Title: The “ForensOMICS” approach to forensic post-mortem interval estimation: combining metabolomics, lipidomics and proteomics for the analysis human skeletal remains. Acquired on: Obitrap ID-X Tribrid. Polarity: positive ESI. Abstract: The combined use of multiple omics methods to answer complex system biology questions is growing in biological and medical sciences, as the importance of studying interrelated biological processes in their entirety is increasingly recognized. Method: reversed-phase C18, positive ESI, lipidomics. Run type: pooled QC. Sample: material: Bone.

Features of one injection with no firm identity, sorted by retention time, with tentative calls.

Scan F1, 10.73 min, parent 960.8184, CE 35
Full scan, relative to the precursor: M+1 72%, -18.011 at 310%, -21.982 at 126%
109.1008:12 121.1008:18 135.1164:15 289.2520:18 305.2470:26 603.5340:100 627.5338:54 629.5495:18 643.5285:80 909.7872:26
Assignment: Ion formula probably C59H110NO8+.
Fragment ions: 109.1008 C8H13+; 121.1008 C9H13+; 135.1164 C10H15+; 289.2520 C20H33O+; 305.2470 C20H33O2+; 603.5340 C39H71O4+; 627.5338 C41H71O4+; 629.5495 C41H73O4+; 643.5285 C41H71O5+

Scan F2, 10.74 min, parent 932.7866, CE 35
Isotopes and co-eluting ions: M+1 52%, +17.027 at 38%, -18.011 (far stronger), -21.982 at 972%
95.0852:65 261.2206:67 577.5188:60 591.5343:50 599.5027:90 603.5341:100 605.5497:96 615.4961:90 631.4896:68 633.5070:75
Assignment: Ion formula C57H106NO8+; adduct and structure open. Class: Glycerolipids. This scan alone may not settle the call. (p = 0.96).
Fragment ions: 95.0852 C7H11+; 261.2206 C18H29O+; 577.5188 C37H69O4+; 591.5343 C38H71O4+; 599.5027 C39H67O4+; 603.5341 C39H71O4+; 605.5497 C39H73O4+; 615.4961 C39H67O5+; 631.4896 C39H67O6+; 633.5070 C39H69O6+

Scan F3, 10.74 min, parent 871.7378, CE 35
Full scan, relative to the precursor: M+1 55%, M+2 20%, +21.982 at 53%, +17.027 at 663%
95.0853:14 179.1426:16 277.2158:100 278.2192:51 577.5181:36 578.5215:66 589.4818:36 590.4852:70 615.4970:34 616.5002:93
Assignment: Likely formula C55H98O7 ([M+H]+, ion C55H99O7+). Class: Glycerolipids. (p = 0.89).
Fragment ions: 95.0853 C7H11+; 179.1426 C12H19O+; 277.2158 C18H29O2+; 577.5181 C37H69O4+; 589.4818 C37H65O5+; 615.4970 C39H67O5+

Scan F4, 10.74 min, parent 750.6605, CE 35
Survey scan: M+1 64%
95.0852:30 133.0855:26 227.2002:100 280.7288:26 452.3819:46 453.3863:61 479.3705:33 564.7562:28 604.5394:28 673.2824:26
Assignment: Ion formula probably C46H88NO6+. This scan alone may not settle the call.

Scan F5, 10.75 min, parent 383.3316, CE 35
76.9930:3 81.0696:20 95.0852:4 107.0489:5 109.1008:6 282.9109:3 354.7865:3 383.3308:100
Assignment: Likely formula C27H42O ([M+H]+, ion C27H43O+). (p = 0.80).
Fragment ions: 81.0696 C6H9+; 95.0852 C7H11+; 107.0489 C7H7O+; 109.1008 C8H13+; 383.3308 C27H43O+ precursor
Candidates for C27H42O [M+H]+, with the chance of each: 3,5-cholestadien-7-one, CC(C)CCCC(C)C1CCC2C3C(=O)C=C4C=CCCC4(C)C3CCC12C 10%; CC(C)CCCC(C)C1CCC2C3=CC=C4CC(=O)CCC4(C)C3CCC21C 10%; CC(C)CCCC(C)C1CCC2C3=CC(=O)C45CC4CCC5(C)C3CCC21C 10%; CC(C)CCCC(C)C1CCC2C3C(C=O)=C4C=CCCC4(C)C3CCC12C 6%; CC(C)CCCC(C)C1CCC2C3=CC(=O)C4CC=CCC4(C)C3CCC21C 6%; none of these 58%

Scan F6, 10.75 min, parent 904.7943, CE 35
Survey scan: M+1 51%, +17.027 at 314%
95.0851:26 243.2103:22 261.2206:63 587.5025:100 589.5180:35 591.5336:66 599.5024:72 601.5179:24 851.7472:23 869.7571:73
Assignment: Ion formula probably C56H106NO7+.
Fragment ions: 95.0851 C7H11+; 243.2103 C18H27+; 261.2206 C18H29O+; 587.5025 C38H67O4+; 589.5180 C38H69O4+; 591.5336 C38H71O4+; 601.5179 C39H69O4+; 851.7472 C56H99O5+ (loss of 2 H2O + NH3); 869.7571 C56H101O6+ (loss of H2O + NH3)

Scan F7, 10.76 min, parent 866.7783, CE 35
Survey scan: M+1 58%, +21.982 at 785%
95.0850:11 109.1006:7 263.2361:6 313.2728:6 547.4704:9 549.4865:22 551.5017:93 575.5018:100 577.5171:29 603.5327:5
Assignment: Ion formula probably C53H104NO7+. (p = 0.80).
Fragment ions: 95.0850 C7H11+; 109.1006 C8H13+; 263.2361 C18H31O+; 313.2728 C19H37O3+; 549.4865 C35H65O4+; 551.5017 C35H67O4+; 577.5171 C37H69O4+

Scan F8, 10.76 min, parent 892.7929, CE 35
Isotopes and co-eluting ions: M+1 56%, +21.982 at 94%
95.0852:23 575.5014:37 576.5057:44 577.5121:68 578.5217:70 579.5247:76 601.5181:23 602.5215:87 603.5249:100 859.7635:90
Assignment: Ion formula C55H106NO7+; adduct and structure open.

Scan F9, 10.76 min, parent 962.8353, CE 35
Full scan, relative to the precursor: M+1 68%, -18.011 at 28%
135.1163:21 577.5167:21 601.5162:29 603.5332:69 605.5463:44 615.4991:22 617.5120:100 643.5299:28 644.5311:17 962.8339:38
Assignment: Ion formula probably C59H112NO8+.
Fragment ions: 135.1163 C10H15+; 577.5167 C37H69O4+; 601.5162 C39H69O4+; 603.5332 C39H71O4+; 605.5463 C39H73O4+; 617.5120 C39H69O5+; 962.8339 C59H112NO8+ precursor

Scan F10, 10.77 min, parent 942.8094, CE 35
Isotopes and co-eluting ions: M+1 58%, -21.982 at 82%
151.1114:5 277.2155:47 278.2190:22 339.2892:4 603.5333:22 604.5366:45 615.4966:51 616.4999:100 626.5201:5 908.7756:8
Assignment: Ion formula probably C59H108NO7+. This scan alone may not settle the call.

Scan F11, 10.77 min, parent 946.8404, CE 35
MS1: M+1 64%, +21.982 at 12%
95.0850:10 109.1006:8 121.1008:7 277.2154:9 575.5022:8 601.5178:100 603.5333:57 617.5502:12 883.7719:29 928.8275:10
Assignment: Ion formula probably C59H112NO7+.
Fragment ions: 95.0850 C7H11+; 109.1006 C8H13+; 121.1008 C9H13+; 277.2154 C18H29O2+; 575.5022 C37H67O4+; 601.5178 C39H69O4+; 603.5333 C39H71O4+; 617.5502 C40H73O4+; 883.7719 C57H103O6+ (loss of C2H9NO); 928.8275 C59H110NO6+ (loss of H2O)

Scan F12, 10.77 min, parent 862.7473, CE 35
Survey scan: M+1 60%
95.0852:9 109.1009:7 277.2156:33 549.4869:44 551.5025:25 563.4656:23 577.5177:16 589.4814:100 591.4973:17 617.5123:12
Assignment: Ion formula probably C53H100NO7+.
Fragment ions: 95.0852 C7H11+; 109.1009 C8H13+; 277.2156 C18H29O2+; 549.4869 C35H65O4+; 551.5025 C35H67O4+; 563.4656 C35H63O5+; 577.5177 C37H69O4+; 589.4814 C37H65O5+; 591.4973 C37H67O5+; 617.5123 C39H69O5+

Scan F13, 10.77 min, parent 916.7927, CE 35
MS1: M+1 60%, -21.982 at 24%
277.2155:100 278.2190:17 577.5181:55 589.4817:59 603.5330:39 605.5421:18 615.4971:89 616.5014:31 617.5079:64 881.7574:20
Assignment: Ion formula probably C57H106NO7+.
Fragment ions: 277.2155 C18H29O2+; 577.5181 C37H69O4+; 589.4817 C37H65O5+; 603.5330 C39H71O4+; 615.4971 C39H67O5+; 881.7574 C57H101O6+ (loss of H2O + NH3)

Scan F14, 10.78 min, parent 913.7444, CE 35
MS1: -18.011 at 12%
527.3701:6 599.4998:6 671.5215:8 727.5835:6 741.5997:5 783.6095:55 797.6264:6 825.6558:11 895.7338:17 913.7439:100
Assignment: Ion formula probably C55H102NaO8+.
Fragment ions: 527.3701 C31H52NaO5+; 671.5215 C40H72NaO6+; 727.5835 C44H80NaO6+; 741.5997 C45H82NaO6+; 783.6095 C47H84NaO7+; 797.6264 C48H86NaO7+; 825.6558 C50H90NaO7+ (loss of C5H12O); 895.7338 C55H100NaO7+ (loss of H2O); 913.7439 C55H102NaO8+ precursor

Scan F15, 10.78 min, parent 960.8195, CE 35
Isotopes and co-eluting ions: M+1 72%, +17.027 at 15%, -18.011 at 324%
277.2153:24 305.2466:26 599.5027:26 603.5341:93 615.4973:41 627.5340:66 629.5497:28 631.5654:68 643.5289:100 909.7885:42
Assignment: Ion formula probably C59H110NO8+.
Fragment ions: 277.2153 C18H29O2+; 305.2466 C20H33O2+; 599.5027 C39H67O4+; 603.5341 C39H71O4+; 615.4973 C39H67O5+; 627.5340 C41H71O4+; 629.5497 C41H73O4+; 631.5654 C41H75O4+; 643.5289 C41H71O5+

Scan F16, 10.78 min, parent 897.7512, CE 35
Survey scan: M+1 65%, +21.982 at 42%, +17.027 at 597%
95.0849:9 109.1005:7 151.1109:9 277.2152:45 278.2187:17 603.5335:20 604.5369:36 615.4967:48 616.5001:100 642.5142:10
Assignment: Ion formula C57H101O7+; adduct and structure open. Another ion of the same compound would help confirm this.

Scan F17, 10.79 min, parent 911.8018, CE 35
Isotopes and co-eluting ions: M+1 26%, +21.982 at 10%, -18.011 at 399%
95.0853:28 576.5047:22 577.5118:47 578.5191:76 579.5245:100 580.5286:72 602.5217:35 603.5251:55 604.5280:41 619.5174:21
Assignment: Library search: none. No confident formula. Small ions: 95.0853 C7H11+.

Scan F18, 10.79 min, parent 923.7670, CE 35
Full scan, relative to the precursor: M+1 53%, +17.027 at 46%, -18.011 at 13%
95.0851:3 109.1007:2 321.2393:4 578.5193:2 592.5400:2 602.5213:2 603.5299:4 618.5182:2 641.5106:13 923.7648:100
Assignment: Ion formula probably C57H104NaO7+.
Fragment ions: 95.0851 C7H11+; 109.1007 C8H13+; 321.2393 C18H34NaO3+; 603.5299 C37H72NaO4+; 923.7648 C57H104NaO7+ precursor

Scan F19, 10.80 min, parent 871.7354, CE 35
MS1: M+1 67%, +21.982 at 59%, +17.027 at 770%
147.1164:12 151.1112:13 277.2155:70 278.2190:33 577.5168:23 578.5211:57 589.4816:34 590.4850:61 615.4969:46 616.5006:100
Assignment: Ion formula probably C53H100NaO7+.
Fragment ions: 147.1164 C11H15+; 151.1112 C10H15O+; 277.2155 C18H29O2+; 589.4816 C37H65O5+

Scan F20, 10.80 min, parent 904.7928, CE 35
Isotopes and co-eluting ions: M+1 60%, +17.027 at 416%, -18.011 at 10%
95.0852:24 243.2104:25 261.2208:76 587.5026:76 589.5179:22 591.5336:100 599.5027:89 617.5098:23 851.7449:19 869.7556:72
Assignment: Ion formula probably C56H106NO7+.
Fragment ions: 95.0852 C7H11+; 243.2104 C18H27+; 261.2208 C18H29O+; 587.5026 C38H67O4+; 589.5179 C38H69O4+; 591.5336 C38H71O4+; 617.5098 C39H69O5+; 851.7449 C56H99O5+ (loss of 2 H2O + NH3); 869.7556 C56H101O6+ (loss of H2O + NH3)

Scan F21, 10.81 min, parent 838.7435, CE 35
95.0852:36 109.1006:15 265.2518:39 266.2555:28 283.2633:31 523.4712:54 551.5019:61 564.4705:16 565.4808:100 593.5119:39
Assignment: Ion formula probably C51H100NO7+. This scan alone may not settle the call. (p = 0.68).
Fragment ions: 95.0852 C7H11+; 109.1006 C8H13+; 265.2518 C18H33O+; 283.2633 C18H35O2+; 523.4712 C33H63O4+; 551.5019 C35H67O4+; 565.4808 C35H65O5+; 593.5119 C37H69O5+

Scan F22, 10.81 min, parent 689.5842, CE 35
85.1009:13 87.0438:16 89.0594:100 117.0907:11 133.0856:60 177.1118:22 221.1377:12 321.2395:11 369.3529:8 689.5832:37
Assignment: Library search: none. No confident formula. Small ions: 133.0856 C6H13O3+, 117.0907 C6H13O2+, 89.0594 C4H9O2+, 87.0438 C4H7O2+, 85.1009 C6H13+. Commonly read as 133.0856 (polyethylene glycol unit), 89.0594 (polyethylene glycol unit), though other structures fit.

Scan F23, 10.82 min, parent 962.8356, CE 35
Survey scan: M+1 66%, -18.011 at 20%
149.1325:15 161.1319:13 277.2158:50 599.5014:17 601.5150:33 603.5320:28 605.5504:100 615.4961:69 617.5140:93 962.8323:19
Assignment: Ion formula probably C59H112NO8+.
Fragment ions: 149.1325 C11H17+; 161.1319 C12H17+; 277.2158 C18H29O2+; 601.5150 C39H69O4+; 603.5320 C39H71O4+; 605.5504 C39H73O4+; 617.5140 C39H69O5+; 962.8323 C59H112NO8+ precursor

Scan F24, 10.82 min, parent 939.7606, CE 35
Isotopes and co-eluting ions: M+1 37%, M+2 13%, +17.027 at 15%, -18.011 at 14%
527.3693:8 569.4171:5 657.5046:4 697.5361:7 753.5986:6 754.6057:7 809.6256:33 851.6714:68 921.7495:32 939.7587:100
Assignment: Ion formula probably C57H104NaO8+.
Fragment ions: 527.3693 C31H52NaO5+; 569.4171 C34H58NaO5+; 697.5361 C42H74NaO6+; 753.5986 C46H82NaO6+; 809.6256 C49H86NaO7+; 851.6714 C52H92NaO7+ (loss of C5H12O); 921.7495 C57H102NaO7+ (loss of H2O); 939.7587 C57H104NaO8+ precursor

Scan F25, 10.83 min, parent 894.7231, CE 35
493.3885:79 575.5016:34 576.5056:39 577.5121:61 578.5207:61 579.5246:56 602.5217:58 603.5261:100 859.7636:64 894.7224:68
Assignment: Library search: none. No confident formula. The spectrum may be mixed.

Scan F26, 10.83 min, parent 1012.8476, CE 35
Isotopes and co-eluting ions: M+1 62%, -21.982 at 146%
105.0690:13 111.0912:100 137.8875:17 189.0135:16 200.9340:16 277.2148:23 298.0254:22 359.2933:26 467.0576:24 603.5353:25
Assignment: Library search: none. No confident formula. Small ions: 111.0912 C6H11N2+, 105.0690 C8H9+.

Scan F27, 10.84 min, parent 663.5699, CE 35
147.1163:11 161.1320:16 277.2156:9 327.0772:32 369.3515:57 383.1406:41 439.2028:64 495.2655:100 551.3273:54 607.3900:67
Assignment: Ion formula C45H75O3+; adduct and structure open. This scan alone may not settle the call. Much of the strong signal is not assigned to this ion. The spectrum may be mixed.

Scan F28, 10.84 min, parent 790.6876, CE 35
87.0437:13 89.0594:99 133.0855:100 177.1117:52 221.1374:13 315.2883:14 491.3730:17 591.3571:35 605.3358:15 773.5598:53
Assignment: Ion formula probably C49H92NO6+.
Fragment ions: 87.0437 C4H7O2+; 315.2883 C19H39O3+; 491.3730 C30H51O5+

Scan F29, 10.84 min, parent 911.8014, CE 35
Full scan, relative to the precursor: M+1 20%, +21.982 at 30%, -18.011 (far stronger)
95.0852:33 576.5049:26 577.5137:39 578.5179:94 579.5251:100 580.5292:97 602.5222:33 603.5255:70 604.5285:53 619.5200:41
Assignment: Ion formula probably C54H107N2O8+. The call may need more than this one scan.

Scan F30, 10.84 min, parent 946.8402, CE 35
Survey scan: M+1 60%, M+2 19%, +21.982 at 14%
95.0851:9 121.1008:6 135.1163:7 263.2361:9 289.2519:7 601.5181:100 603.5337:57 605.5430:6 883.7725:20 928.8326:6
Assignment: Likely formula C59H108O7 ([M+NH4]+, ion C59H112NO7+). Class: Glycerolipids. (p = 0.85).
Fragment ions: 95.0851 C7H11+; 121.1008 C9H13+; 135.1163 C10H15+; 263.2361 C18H31O+; 289.2519 C20H33O+; 601.5181 C39H69O4+; 603.5337 C39H71O4+; 883.7725 C57H103O6+ (loss of C2H9NO); 928.8326 C59H110NO6+ (loss of H2O)
